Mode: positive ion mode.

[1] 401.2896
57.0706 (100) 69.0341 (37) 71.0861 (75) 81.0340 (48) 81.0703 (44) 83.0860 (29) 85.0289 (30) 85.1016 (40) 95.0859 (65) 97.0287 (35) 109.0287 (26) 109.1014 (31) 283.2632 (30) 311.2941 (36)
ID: Low-mass fragments fit 109.1014 C8H13+, 109.0287 C6H5O2+, 97.0287 C5H5O2+, 95.0859 C7H11+, 85.1016 C6H13+, 85.0289 C4H5O2+, 83.0860 C6H11+, 81.0703 C6H9+, 81.0340 C5H5O+, 71.0861 C5H11+, 69.0341 C4H5O+. Formula: undetermined. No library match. RT = 6.6 min

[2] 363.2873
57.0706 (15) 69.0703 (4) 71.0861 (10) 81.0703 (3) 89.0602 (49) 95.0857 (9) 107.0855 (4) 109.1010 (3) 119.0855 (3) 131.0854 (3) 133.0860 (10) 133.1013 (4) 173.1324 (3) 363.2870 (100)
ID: Low-mass fragments fit 131.0854 C10H11+, 119.0855 C9H11+, 109.1010 C8H13+, 107.0855 C8H11+, 95.0857 C7H11+, 89.0602 C4H9O2+, 81.0703 C6H9+, 71.0861 C5H11+, 69.0703 C5H9+. Possible markers: 89.0602 (polyethylene glycol unit). Formula: undetermined. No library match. RT = 6.6 min

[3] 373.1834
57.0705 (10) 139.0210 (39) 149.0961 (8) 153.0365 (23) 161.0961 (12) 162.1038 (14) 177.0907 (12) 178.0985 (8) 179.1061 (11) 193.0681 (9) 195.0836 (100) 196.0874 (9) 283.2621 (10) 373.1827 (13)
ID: Low-mass fragments fit 149.0961 C10H13O+, 57.0705 C4H9+. Formula: undetermined. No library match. RT = 6.6 min

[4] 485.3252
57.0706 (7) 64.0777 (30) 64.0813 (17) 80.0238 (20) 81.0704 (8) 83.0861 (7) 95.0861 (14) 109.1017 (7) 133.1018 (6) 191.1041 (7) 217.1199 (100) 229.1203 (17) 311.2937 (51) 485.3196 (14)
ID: Low-mass fragments fit 109.1017 C8H13+, 95.0861 C7H11+, 83.0861 C6H11+, 81.0704 C6H9+, 80.0238 C3H2N3+. Formula: undetermined. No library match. RT = 6.6 min

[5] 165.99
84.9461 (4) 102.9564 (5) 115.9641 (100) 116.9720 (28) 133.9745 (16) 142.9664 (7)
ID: Likely inorganic or metal-containing ion. RT = 6.6 min

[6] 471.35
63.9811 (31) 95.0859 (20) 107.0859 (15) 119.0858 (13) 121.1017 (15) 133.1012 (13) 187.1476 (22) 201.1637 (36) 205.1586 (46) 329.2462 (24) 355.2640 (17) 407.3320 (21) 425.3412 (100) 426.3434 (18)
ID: Low-mass fragments fit 119.0858 C9H11+, 107.0859 C8H11+, 95.0859 C7H11+. Formula: undetermined. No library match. RT = 6.7 min

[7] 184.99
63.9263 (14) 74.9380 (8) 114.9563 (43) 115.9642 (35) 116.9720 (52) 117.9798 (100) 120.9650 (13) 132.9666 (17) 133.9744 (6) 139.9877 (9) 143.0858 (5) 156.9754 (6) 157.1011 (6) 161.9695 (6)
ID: Likely inorganic or metal-containing ion. RT = 6.7 min

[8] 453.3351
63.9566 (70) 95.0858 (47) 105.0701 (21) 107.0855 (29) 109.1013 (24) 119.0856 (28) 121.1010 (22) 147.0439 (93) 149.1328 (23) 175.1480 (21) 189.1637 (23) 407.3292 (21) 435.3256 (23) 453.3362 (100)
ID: Low-mass fragments fit 149.1328 C11H17+, 119.0856 C9H11+, 109.1013 C8H13+, 107.0855 C8H11+, 105.0701 C8H9+, 95.0858 C7H11+. Formula: undetermined. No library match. RT = 6.7 min

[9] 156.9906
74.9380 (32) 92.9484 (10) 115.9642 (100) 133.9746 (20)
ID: Likely inorganic or metal-containing ion. RT = 6.7 min

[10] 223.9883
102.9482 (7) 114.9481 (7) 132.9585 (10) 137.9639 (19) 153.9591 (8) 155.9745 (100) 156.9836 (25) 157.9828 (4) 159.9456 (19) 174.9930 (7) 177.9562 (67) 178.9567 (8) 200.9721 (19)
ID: Likely inorganic or metal-containing ion. RT = 6.7 min

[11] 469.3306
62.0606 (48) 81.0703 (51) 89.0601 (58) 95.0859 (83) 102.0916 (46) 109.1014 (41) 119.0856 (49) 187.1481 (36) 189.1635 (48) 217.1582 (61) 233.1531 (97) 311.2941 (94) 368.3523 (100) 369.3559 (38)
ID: Low-mass fragments fit 119.0856 C9H11+, 109.1014 C8H13+, 102.0916 C5H12NO+, 95.0859 C7H11+, 89.0601 C4H9O2+, 81.0703 C6H9+, 62.0606 C2H8NO+. Possible markers: 89.0601 (polyethylene glycol unit). Formula: undetermined. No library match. RT = 6.7 min

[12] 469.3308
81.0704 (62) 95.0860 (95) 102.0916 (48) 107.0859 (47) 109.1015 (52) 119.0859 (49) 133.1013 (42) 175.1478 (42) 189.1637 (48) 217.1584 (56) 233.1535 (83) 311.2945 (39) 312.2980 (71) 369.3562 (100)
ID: Low-mass fragments fit 119.0859 C9H11+, 109.1015 C8H13+, 107.0859 C8H11+, 102.0916 C5H12NO+, 95.0860 C7H11+, 81.0704 C6H9+. Formula: undetermined. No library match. RT = 6.7 min

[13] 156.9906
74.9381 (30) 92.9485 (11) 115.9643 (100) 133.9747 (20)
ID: Likely inorganic or metal-containing ion. RT = 6.8 min

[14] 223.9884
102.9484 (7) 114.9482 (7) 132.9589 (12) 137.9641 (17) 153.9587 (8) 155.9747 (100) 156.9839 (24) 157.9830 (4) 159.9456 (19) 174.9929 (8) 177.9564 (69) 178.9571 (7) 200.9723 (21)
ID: Likely inorganic or metal-containing ion. RT = 6.8 min

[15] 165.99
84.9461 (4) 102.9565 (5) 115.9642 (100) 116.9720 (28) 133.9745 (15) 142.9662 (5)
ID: Likely inorganic or metal-containing ion. RT = 6.8 min

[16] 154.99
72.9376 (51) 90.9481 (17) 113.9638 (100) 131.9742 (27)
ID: Likely inorganic or metal-containing ion. RT = 6.8 min

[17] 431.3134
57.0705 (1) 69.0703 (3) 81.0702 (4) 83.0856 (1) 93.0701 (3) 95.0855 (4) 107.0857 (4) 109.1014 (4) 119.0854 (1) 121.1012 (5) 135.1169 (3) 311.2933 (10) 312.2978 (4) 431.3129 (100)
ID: Low-mass fragments fit 119.0854 C9H11+, 109.1014 C8H13+, 107.0857 C8H11+, 95.0855 C7H11+, 93.0701 C7H9+, 83.0856 C6H11+, 81.0702 C6H9+, 69.0703 C5H9+, 57.0705 C4H9+. Formula: undetermined. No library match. RT = 6.8 min

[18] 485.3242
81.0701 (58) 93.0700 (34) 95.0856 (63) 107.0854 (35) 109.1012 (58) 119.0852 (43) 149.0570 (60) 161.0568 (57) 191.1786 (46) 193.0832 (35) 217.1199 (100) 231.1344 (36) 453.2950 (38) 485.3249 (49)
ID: Low-mass fragments fit 119.0852 C9H11+, 109.1012 C8H13+, 107.0854 C8H11+, 95.0856 C7H11+, 93.0700 C7H9+, 81.0701 C6H9+. Formula: undetermined. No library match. RT = 6.8 min

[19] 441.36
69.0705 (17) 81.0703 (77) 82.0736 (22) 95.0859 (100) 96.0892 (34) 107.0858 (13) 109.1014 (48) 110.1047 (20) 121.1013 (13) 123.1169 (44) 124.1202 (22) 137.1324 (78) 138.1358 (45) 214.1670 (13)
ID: Low-mass fragments fit 137.1324 C10H17+, 123.1169 C9H15+, 109.1014 C8H13+, 107.0858 C8H11+, 95.0859 C7H11+, 81.0703 C6H9+, 69.0705 C5H9+. Formula: undetermined. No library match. RT = 6.8 min

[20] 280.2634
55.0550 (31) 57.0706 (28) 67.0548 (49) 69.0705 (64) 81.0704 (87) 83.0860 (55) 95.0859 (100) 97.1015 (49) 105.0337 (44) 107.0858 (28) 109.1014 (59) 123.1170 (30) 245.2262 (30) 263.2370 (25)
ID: Low-mass fragments fit 123.1170 C9H15+, 109.1014 C8H13+, 107.0858 C8H11+, 97.1015 C7H13+, 95.0859 C7H11+, 83.0860 C6H11+, 81.0704 C6H9+, 69.0705 C5H9+, 67.0548 C5H7+. Formula: undetermined. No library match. RT = 6.8 min

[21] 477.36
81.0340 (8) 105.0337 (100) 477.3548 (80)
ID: Low-mass fragments fit 81.0340 C5H5O+. Formula: undetermined. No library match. RT = 6.8 min

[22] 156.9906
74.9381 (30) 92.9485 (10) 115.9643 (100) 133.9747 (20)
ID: Likely inorganic or metal-containing ion. RT = 6.8 min

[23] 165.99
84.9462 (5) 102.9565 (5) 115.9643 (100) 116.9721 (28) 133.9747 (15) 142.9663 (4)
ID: Likely inorganic or metal-containing ion. RT = 6.8 min

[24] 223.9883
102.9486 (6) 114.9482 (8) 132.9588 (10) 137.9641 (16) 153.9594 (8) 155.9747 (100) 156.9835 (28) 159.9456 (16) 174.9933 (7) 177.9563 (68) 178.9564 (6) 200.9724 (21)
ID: Likely inorganic or metal-containing ion. RT = 6.8 min

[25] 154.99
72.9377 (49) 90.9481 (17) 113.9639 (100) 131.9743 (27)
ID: Likely inorganic or metal-containing ion. RT = 6.9 min

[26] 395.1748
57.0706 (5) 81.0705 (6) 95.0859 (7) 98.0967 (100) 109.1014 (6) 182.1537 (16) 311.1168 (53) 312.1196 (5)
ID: Low-mass fragments fit 109.1014 C8H13+, 98.0967 C6H12N+, 95.0859 C7H11+, 81.0705 C6H9+. Formula: undetermined. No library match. RT = 6.9 min

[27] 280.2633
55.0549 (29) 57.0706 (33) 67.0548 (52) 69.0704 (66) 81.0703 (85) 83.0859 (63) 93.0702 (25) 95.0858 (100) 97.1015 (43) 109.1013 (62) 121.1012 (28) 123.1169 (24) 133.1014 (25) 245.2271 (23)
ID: Low-mass fragments fit 123.1169 C9H15+, 109.1013 C8H13+, 97.1015 C7H13+, 95.0858 C7H11+, 93.0702 C7H9+, 83.0859 C6H11+, 81.0703 C6H9+, 69.0704 C5H9+, 67.0548 C5H7+, 55.0549 C4H7+. Formula: undetermined. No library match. RT = 6.9 min

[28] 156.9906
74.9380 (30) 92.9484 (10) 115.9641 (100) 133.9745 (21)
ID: Likely inorganic or metal-containing ion. RT = 6.9 min

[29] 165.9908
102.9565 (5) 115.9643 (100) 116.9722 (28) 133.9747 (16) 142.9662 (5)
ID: Likely inorganic or metal-containing ion. RT = 6.9 min

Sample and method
Species: Euphorbiaceae
MS platform: Q-Exactive Plus
Preparation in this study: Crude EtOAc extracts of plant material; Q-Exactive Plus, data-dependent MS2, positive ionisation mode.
Extract: ethyl acetate
Material: plant crude extract
Method: Q-Exactive Plus, ddMS2, positive mode
Setting: New Caledonia
Project: New Caledonian Euphorbiaceae part1
